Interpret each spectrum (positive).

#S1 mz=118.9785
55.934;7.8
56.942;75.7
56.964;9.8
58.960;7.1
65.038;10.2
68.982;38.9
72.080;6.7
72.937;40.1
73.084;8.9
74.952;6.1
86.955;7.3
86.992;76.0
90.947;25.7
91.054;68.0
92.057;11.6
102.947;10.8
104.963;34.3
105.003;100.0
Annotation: Reads as iron adduct ion (FeC2H7O2+). Retention 414 s.

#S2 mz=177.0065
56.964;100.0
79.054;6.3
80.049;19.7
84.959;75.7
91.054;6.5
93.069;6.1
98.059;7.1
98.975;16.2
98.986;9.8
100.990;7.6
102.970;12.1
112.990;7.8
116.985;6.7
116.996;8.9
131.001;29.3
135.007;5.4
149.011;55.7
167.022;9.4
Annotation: Reads as calcium adduct ion (CaC4H9O5+). Retention 414 s.

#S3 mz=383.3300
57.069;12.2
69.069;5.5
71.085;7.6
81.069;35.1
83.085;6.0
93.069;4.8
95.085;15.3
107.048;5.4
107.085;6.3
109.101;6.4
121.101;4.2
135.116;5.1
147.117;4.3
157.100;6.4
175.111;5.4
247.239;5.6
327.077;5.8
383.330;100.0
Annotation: Tentatively 3,5-cholestadien-7-one, CC(C)CCCC(C)C1CCC2C3C(=O)C=C4C=CCCC4(C)C3CCC12C or a related isomer (C27H42O, [M+H]+). Class: Steroids and steroid derivatives. Retention 414 s.
Assigned peaks: 57.069 = C4H9+ | 69.069 = C5H9+ | 71.085 = C5H11+ | 81.069 = C6H9+ | 83.085 = C6H11+ | 93.069 = C7H9+ | 95.085 = C7H11+ | 107.048 = C7H7O+ | 107.085 = C8H11+ | 109.101 = C8H13+ | 121.101 = C9H13+ | 135.116 = C10H15+ | 147.117 = C11H15+ | 157.100 = C12H13+ | 175.111 = C12H15O+ | 383.330 = C27H43O+ precursor
Ranked candidates for C27H42O [M+H]+: 3,5-cholestadien-7-one, CC(C)CCCC(C)C1CCC2C3C(=O)C=C4C=CCCC4(C)C3CCC12C, p=0.41 | CC(C)CCCC(C)C1CCC2C3=CC=C4CC(=O)CCC4(C)C3CCC21C, p=0.20 | CC(C)CCCC(C)C1CCC2C3=CC(=O)C4CC=CCC4(C)C3CCC21C, p=0.06 | other, p=0.33

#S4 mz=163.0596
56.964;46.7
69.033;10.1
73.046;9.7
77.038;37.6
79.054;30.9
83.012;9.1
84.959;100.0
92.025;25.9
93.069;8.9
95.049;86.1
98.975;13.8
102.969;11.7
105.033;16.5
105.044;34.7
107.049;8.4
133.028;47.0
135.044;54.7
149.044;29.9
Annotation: Tentative composition C6H11O5+. Retention 414 s.

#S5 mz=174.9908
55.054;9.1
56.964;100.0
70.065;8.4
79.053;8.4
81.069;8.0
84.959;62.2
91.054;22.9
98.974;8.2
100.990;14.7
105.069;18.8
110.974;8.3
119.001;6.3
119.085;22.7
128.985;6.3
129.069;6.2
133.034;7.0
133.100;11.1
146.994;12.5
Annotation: Losses from the precursor: CO to 146.994, C2H2O3 to 100.990. No formula scored well. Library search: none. Retention 414 s.

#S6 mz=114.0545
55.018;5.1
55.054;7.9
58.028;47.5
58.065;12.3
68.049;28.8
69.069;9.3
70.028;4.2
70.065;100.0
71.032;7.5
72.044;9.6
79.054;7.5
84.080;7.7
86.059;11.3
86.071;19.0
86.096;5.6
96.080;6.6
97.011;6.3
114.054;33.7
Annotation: Likely formula C5H7NO2 ([M+H]+, ion C5H8NO2+). Retention 415 s.
Assigned peaks: 55.018 = C3H3O+ | 55.054 = C4H7+ | 58.028 = C2H4NO+ | 58.065 = C3H8N+ | 68.049 = C4H6N+ | 70.028 = C3H4NO+ | 70.065 = C4H8N+ | 72.044 = C3H6NO+ | 86.059 = C4H8NO+ | 114.054 = C5H8NO2+ precursor
Ranked candidates for C5H7NO2 [M+H]+: N-Methylsuccinimide, CN1C(=O)CCC1=O, p=0.11 | prop-2-ynyl N-methylcarbamate, C#CCOC(=O)NC, p=0.04 | other, p=0.85

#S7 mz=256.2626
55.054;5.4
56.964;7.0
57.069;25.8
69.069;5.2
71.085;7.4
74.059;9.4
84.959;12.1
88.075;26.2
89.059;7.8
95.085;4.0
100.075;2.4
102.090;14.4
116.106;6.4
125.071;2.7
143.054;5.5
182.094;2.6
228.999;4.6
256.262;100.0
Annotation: [M+H]+ of C16H33NO; probably Palmitamide, CCCCCCCCCCCCCCCC(N)=O or a near isomer. Retention 415 s.
Assigned peaks: 55.054 = C4H7+ | 57.069 = C4H9+ | 69.069 = C5H9+ | 71.085 = C5H11+ | 74.059 = C3H8NO+ | 88.075 = C4H10NO+ | 95.085 = C7H11+ | 100.075 = C5H10NO+ | 102.090 = C5H12NO+ | 116.106 = C6H14NO+ | 256.262 = C16H34NO+ precursor
Ranked candidates for C16H33NO [M+H]+: Palmitamide, CCCCCCCCCCCCCCCC(N)=O, p=0.44 | other, p=0.56

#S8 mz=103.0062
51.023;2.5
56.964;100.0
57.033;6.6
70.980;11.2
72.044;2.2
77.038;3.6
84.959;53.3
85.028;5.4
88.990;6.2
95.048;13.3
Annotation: Likely inorganic or metal-containing ion. Retention 415 s.

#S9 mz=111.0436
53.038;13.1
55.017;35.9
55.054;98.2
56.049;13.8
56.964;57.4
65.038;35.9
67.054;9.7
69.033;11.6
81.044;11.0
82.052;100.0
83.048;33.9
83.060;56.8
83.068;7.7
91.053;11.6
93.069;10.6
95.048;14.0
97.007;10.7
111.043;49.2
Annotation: Likely formula C6H6O2 ([M+H]+, ion C6H7O2+). Retention 415 s.

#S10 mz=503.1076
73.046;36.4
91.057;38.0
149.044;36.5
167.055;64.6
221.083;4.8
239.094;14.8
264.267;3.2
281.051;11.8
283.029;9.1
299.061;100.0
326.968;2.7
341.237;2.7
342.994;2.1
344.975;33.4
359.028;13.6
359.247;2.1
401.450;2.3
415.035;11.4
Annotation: By mass alone: 167.055 C6H7N4O2+, 149.044 C6H5N4O+. No formula scored well. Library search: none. Retention 416 s.

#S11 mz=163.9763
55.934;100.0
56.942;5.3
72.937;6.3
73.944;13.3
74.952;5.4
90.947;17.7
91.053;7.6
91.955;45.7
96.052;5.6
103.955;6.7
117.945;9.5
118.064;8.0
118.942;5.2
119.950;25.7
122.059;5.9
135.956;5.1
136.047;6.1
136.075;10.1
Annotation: Likely inorganic or metal-containing ion. Retention 416 s.

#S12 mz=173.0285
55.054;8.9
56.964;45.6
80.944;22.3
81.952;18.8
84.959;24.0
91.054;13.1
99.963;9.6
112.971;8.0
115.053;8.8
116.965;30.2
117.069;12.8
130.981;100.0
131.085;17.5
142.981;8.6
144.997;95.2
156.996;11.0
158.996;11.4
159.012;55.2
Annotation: Likely inorganic or metal-containing ion. A better scan would help confirm this. Retention 416 s.

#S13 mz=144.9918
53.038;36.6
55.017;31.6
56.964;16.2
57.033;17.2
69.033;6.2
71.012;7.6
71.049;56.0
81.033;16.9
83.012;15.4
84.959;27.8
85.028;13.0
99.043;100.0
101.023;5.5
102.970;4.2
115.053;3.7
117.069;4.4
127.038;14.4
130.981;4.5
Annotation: By mass alone: 83.012 C4H3O2+, 71.012 C3H3O2+. No formula scored well. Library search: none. Retention 416 s.

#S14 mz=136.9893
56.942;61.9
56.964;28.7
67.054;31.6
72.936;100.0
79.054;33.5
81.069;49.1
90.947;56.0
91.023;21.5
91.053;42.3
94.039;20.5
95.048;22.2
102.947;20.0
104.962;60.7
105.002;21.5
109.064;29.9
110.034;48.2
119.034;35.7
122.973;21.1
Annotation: Reads as iron adduct ion (FeC2H9O3+). Retention 416 s.

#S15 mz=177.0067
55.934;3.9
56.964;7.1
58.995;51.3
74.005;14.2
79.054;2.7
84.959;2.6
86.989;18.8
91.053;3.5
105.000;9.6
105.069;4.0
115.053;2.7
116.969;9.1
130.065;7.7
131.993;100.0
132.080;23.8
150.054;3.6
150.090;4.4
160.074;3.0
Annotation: Reads as calcium adduct ion (CaC4H9O5+). A better scan would help confirm this. Retention 416 s.

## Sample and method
Source: Homo sapiens
Acquired on: Orbitrap Fusion Lumos
Preparation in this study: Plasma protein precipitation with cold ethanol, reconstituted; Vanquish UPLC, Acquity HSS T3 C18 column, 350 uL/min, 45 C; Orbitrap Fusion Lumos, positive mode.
Sample metadata: method: C18 HSS T3, positive mode; material: plasma (NIST RM 8231 suite); group: suite 1 material C; extract: cold ethanol protein precipitation
Data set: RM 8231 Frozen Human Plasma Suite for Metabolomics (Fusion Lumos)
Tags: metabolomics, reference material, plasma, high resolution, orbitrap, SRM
